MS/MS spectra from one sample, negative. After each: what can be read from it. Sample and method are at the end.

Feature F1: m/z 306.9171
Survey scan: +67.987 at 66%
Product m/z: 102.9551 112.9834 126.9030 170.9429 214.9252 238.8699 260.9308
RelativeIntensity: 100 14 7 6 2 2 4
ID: Likely inorganic or metal-containing ion. Estimated probability 0.80. It comes off at 17.1 min. Collision energy 25.

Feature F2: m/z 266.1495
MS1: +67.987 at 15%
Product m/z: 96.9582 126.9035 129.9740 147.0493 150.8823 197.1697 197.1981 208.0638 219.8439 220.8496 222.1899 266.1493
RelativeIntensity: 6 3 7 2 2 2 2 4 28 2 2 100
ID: Likely inorganic or metal-containing ion. Estimated probability 0.80. It comes off at 17.1 min. Collision energy 25.

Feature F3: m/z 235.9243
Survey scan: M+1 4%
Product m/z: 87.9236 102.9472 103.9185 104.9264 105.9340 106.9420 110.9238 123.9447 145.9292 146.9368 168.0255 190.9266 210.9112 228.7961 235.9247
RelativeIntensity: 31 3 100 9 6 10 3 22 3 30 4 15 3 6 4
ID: Likely inorganic or metal-containing ion. Estimated probability 0.80. It comes off at 17.1 min. Collision energy 25.

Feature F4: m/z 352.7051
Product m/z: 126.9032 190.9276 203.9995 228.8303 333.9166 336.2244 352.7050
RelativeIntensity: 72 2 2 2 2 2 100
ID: Likely inorganic or metal-containing ion. A better scan would help confirm this. Estimated probability 0.78. It comes off at 17.1 min. Collision energy 25.

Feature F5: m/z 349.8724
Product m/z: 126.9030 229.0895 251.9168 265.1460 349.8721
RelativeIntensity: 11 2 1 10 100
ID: Likely inorganic or metal-containing ion. A better scan would help confirm this. Estimated probability 0.78. It comes off at 17.2 min. Collision energy 25.

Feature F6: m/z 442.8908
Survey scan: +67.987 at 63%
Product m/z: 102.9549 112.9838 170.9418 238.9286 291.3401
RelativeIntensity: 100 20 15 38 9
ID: Likely inorganic or metal-containing ion. Estimated probability 0.80. It comes off at 17.2 min. Collision energy 25.

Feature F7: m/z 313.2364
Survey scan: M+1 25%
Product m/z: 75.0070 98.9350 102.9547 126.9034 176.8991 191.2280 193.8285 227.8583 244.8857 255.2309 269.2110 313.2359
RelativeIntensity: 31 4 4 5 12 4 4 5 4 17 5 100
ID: Tentative composition C18H33O4-. It comes off at 17.2 min. Collision energy 25.

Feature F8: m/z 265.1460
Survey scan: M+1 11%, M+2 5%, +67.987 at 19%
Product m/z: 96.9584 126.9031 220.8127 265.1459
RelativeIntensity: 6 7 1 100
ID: Likely inorganic or metal-containing ion. Estimated probability 0.80. It comes off at 17.2 min. Collision energy 25.

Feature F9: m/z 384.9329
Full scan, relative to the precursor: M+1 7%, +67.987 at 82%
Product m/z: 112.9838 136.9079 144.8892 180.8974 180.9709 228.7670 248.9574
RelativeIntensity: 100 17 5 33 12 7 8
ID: Likely inorganic or metal-containing ion. Estimated probability 0.80. It comes off at 17.2 min. Collision energy 25.

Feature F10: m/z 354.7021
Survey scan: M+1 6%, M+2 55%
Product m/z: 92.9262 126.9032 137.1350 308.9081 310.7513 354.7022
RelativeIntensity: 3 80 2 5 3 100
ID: Likely inorganic or metal-containing ion. Estimated probability 0.80. It comes off at 17.2 min. Collision energy 25.

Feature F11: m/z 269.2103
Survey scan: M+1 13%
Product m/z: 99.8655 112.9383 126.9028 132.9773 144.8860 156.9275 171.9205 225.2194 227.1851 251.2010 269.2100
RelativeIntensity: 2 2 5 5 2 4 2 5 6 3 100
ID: Tentative composition C16H29O3-. A better scan would help confirm this. It comes off at 17.2 min. Collision energy 25.

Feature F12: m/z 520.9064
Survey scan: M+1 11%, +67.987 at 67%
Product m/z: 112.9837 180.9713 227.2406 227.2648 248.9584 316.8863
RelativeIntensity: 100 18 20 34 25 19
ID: Likely inorganic or metal-containing ion. Estimated probability 0.80. It comes off at 17.2 min. Collision energy 25.

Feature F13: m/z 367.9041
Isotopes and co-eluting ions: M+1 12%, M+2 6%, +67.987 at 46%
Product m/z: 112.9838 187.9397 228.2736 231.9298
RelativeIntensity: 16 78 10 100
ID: Likely inorganic or metal-containing ion. Estimated probability 0.80. It comes off at 17.2 min. Collision energy 25.

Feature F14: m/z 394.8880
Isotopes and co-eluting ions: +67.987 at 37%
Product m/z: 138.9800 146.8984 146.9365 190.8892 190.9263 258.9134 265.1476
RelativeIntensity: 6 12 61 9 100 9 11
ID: Likely inorganic or metal-containing ion. Estimated probability 0.80. It comes off at 17.2 min. Collision energy 25.

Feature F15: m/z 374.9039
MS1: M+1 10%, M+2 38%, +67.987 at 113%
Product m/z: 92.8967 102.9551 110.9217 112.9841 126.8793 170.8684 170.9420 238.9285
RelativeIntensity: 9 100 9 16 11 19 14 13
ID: Likely salt cluster ion: C5H5O10ClNa5-. A better scan would help confirm this. Estimated probability 0.95. It comes off at 17.2 min. Collision energy 25.

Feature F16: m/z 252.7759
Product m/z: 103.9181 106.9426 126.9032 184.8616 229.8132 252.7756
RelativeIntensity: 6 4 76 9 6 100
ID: Likely inorganic or metal-containing ion. Estimated probability 0.80. It comes off at 17.2 min. Collision energy 25.

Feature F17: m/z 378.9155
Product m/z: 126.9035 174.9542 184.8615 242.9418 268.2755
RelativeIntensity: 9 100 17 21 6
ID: Likely inorganic or metal-containing ion. A better scan would help confirm this. Estimated probability 0.78. The spectrum may be mixed. It comes off at 17.2 min. Collision energy 25.

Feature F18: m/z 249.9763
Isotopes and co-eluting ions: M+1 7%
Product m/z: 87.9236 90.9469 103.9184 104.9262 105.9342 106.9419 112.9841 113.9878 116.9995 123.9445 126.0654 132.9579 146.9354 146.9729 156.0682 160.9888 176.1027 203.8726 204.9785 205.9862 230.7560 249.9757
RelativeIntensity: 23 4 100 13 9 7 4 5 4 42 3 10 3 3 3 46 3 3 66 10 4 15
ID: Likely inorganic or metal-containing ion. Estimated probability 0.80. It comes off at 17.2 min. Collision energy 25.

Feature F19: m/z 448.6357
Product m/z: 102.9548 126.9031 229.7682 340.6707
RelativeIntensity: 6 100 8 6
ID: Likely inorganic or metal-containing ion. Estimated probability 0.65. It comes off at 17.2 min. Collision energy 25.

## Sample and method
Organism or sample type: Mus musculus
Acquired on: Thermo Q Exactive Plus Orbitrap
Study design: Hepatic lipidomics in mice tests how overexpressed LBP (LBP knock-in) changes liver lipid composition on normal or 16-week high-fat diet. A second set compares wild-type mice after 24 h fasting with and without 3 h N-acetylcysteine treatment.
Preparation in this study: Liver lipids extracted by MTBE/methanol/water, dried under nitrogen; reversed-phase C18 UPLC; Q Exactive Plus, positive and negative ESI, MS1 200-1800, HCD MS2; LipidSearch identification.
Method: negative mode, reversed phase C18
Time: 16 weeks
Genotype: LBP overexpression knock-in (LBP KI/KI)
Material: liver
Treatment: normal diet
Dataset: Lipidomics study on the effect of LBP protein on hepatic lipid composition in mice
